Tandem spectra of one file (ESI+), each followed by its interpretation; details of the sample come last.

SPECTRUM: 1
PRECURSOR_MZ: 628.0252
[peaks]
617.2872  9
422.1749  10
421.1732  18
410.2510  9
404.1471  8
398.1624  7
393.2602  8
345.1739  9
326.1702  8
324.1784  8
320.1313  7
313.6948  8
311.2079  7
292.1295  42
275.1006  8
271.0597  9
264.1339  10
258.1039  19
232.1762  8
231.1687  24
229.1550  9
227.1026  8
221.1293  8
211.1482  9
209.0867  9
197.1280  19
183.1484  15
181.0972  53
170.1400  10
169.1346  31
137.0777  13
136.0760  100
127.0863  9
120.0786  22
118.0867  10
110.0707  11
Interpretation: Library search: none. No confident formula. Small ions: 136.0760 C8H10NO+, 118.0867 C5H12NO2+, 110.0707 C5H8N3+. Often a marker: 136.0760 (tyrosine immonium); isomers are possible. It comes off at 266 s.

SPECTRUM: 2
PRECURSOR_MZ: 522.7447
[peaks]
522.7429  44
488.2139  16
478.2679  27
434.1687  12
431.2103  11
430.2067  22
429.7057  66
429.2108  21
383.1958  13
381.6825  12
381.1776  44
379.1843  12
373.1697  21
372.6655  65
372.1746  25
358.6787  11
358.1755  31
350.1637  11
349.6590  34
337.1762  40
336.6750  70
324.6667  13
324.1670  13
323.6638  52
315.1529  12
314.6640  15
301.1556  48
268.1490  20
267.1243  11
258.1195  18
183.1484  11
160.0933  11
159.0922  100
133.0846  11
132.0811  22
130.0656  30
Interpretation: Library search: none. No confident formula. Small ions: 132.0811 C9H10N+, 130.0656 C9H8N+. Often a marker: 130.0656 (indole methylene); isomers are possible. It comes off at 261 s.

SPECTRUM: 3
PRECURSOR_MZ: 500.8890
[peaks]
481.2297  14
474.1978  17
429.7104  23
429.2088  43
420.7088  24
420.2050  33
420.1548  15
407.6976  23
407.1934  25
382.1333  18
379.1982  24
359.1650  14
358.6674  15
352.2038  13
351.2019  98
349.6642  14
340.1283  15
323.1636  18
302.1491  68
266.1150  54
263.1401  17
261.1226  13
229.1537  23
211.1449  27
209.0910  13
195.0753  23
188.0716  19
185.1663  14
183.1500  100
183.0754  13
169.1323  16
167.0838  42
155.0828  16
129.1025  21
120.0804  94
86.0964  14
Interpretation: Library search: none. No confident formula. Small ions: 129.1025 C6H13N2O+, 120.0804 C8H10N+, 86.0964 C5H12N+. Often a marker: 120.0804 (phenylalanine immonium); isomers are possible. It comes off at 261 s.

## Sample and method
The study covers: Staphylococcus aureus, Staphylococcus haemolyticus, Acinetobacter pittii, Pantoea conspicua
MS platform: maXis
Extract: 50% methanol
Material: bacterial isolate extract
Method: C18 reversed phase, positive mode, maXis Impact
Project: Metabolome vs Metagenome Project
